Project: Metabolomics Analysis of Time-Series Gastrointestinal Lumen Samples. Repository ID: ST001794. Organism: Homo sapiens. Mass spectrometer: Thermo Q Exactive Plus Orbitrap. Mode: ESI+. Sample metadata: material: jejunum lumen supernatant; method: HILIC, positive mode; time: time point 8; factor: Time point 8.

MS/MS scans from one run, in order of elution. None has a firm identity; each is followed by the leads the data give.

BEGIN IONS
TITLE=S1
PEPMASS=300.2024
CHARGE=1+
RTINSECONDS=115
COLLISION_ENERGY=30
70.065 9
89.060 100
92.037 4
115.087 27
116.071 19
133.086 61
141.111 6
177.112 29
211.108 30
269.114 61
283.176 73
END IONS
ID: [M+NH4]+ of C12H26O7, probably Hexaethylene glycol, OCCOCCOCCOCCOCCOCCO.
Possible structures for C12H26O7 [M+NH4]+ (probability): Hexaethylene glycol, OCCOCCOCCOCCOCCOCCO (75%); other (25%)
Peak formulas, by exact mass: 89.060 = C4H9O2+ (piece *CCOCCO); 133.086 = C6H13O3+ (piece *CCOCCOCCO); 283.176 = C12H27O7+ loss of NH3

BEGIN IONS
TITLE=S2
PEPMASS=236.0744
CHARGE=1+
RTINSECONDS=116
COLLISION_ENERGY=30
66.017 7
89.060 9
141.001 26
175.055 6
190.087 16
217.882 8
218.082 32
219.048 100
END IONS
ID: [M+NH4]+ of C12H10O2S, probably Diphenylsulfone, O=S(=O)(c1ccccc1)c1ccccc1.
Possible structures for C12H10O2S [M+NH4]+ (probability): Diphenylsulfone, O=S(=O)(c1ccccc1)c1ccccc1 (89%); other (11%)
Peak formulas, by exact mass: 141.001 = C6H5O2S+ (piece *S(=O)(=O)c1ccccc1); 190.087 = C11H12NO2+ loss of CH2S; 219.048 = C12H11O2S+ loss of NH3

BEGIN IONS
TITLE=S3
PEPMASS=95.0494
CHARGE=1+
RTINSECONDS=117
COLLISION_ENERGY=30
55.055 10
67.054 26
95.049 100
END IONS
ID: Ion formula C6H7O+; adduct and structure open. A better scan would help confirm this.
Peak formulas, by exact mass: 67.054 = C5H7+ loss of CO; 95.049 = precursor

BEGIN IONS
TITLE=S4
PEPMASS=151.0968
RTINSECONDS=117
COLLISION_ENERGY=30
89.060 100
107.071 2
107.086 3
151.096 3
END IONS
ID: Likely formula C6H14O4 ([M+H]+, ion C6H15O4+).
Possible structures for C6H14O4 [M+H]+ (probability): Triethylene glycol, OCCOCCOCCO (41%); other (59%)
Peak formulas, by exact mass: 89.060 = C4H9O2+ loss of C2H6O2; 151.096 = precursor

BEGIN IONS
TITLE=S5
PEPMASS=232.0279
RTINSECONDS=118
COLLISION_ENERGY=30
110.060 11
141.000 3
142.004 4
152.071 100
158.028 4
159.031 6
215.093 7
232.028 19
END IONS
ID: [M+H]+ of C8H9NO5S, probably Paracetamol sulfate, CC(=O)Nc1ccc(OS(=O)(=O)O)cc1. Class: Organic sulfuric acids and derivatives. The spectrum may be mixed.
Possible structures for C8H9NO5S [M+H]+ (probability): Paracetamol sulfate, CC(=O)Nc1ccc(OS(=O)(=O)O)cc1 (86%); other (14%)
Peak formulas, by exact mass: 110.060 = C6H8NO+ loss of C2H2O4S; 152.071 = C8H10NO2+ (piece *Oc1ccc(NC(C)=O)cc1); 158.028 = C6H8NO2S+ loss of C2H2O3; 232.028 = precursor

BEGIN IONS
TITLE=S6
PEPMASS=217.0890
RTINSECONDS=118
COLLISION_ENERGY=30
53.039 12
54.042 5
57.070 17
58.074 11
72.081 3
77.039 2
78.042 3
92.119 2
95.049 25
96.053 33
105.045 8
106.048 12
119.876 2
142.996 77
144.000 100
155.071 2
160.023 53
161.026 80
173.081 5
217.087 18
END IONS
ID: Likely magnesium adduct ion: MgC4H16N3O4Na+.

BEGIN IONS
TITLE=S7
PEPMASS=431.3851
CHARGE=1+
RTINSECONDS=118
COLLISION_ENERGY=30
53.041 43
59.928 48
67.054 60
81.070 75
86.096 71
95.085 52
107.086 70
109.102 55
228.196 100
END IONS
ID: Tentative composition C24H51N2O4+. A better scan would help confirm this.
Peak formulas, by exact mass: 67.054 = C5H7+; 81.070 = C6H9+; 86.096 = C5H12N+; 95.085 = C7H11+; 107.086 = C8H11+; 109.102 = C8H13+; 228.196 = C13H26NO2+

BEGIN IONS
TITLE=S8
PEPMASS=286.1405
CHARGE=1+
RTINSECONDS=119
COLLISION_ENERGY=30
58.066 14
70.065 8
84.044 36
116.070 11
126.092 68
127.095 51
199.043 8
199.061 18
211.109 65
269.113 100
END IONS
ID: Tentative composition C12H20N3O5+. A better scan would help confirm this.
Peak formulas, by exact mass: 58.066 = C3H8N+; 70.065 = C4H8N+; 84.044 = C4H6NO+; 116.070 = C5H10NO2+ loss of C7H10N2O3; 126.092 = C7H12NO+ loss of C5H8N2O4; 199.061 = C9H11O5+ loss of C3H9N3; 211.109 = C10H15N2O3+ loss of C2H5NO2; 269.113 = C12H17N2O5+ loss of NH3

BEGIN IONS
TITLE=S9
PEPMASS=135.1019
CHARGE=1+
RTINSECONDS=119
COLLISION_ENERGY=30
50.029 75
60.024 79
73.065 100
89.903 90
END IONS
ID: Likely formula C6H14O3 ([M+H]+, ion C6H15O3+). Some main peaks are unassigned, so the spectrum may be mixed.

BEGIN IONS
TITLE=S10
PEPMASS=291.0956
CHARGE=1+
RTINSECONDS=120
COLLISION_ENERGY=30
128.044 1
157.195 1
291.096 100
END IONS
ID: Likely formula C12H16N2O5 ([M+Na]+, ion C12H16N2NaO5+). This ion alone may not settle the call.

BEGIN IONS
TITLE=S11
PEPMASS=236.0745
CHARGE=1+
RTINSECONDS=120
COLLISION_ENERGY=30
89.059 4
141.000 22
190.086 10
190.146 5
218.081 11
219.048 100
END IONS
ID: [M+NH4]+ of C12H10O2S, probably Diphenylsulfone, O=S(=O)(c1ccccc1)c1ccccc1.
Possible structures for C12H10O2S [M+NH4]+ (probability): Diphenylsulfone, O=S(=O)(c1ccccc1)c1ccccc1 (89%); other (11%)
Peak formulas, by exact mass: 141.000 = C6H5O2S+ (piece *S(=O)(=O)c1ccccc1); 190.086 = C11H12NO2+ loss of CH2S; 219.048 = C12H11O2S+ loss of NH3

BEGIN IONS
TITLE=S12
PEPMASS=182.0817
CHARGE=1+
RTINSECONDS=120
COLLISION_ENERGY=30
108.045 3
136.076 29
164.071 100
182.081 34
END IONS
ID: Likely formula C9H11NO3 ([M+H]+, ion C9H12NO3+).
Peak formulas, by exact mass: 136.076 = C8H10NO+ loss of CH2O2; 164.071 = C9H10NO2+ loss of H2O; 182.081 = precursor

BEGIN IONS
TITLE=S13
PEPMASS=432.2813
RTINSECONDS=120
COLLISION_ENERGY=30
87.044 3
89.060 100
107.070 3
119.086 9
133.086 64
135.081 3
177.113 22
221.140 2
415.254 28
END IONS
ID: [M+NH4]+ of C18H38O10, probably Nonaethylene glycol, OCCOCCOCCOCCOCCOCCOCCOCCOCCO. Class: Organooxygen compounds.
Possible structures for C18H38O10 [M+NH4]+ (probability): Nonaethylene glycol, OCCOCCOCCOCCOCCOCCOCCOCCOCCO (87%); other (13%)
Peak formulas, by exact mass: 89.060 = C4H9O2+ (piece *CCOCCO); 119.086 = C9H11+; 133.086 = C6H13O3+ (piece *CCOCCOCCO); 177.113 = C8H17O4+ (piece *CCOCCOCCOCCO); 415.254 = C18H39O10+ loss of NH3

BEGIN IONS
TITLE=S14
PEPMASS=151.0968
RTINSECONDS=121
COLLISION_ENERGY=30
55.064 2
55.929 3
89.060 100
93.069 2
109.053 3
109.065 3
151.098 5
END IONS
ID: [M+H]+ of C6H14O4, probably Triethylene glycol, OCCOCCOCCO. Class: Organooxygen compounds.
Possible structures for C6H14O4 [M+H]+ (probability): Triethylene glycol, OCCOCCOCCO (77%); other (23%)
Peak formulas, by exact mass: 89.060 = C4H9O2+ (piece *CCOCCO); 151.098 = precursor

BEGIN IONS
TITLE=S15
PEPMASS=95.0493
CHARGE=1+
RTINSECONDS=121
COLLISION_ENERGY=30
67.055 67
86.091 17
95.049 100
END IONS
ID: Ion formula C6H7O+; adduct and structure open. A better scan would help confirm this.
Peak formulas, by exact mass: 67.055 = C5H7+ loss of CO; 95.049 = precursor

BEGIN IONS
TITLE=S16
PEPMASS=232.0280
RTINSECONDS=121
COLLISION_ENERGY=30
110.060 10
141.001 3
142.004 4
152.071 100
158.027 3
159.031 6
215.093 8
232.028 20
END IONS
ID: [M+H]+ of C8H9NO5S, probably Paracetamol sulfate, CC(=O)Nc1ccc(OS(=O)(=O)O)cc1. Class: Organic sulfuric acids and derivatives. The spectrum may be mixed.
Possible structures for C8H9NO5S [M+H]+ (probability): Paracetamol sulfate, CC(=O)Nc1ccc(OS(=O)(=O)O)cc1 (86%); other (14%)
Peak formulas, by exact mass: 110.060 = C6H8NO+ loss of C2H2O4S; 152.071 = C8H10NO2+ (piece *Oc1ccc(NC(C)=O)cc1); 232.028 = precursor
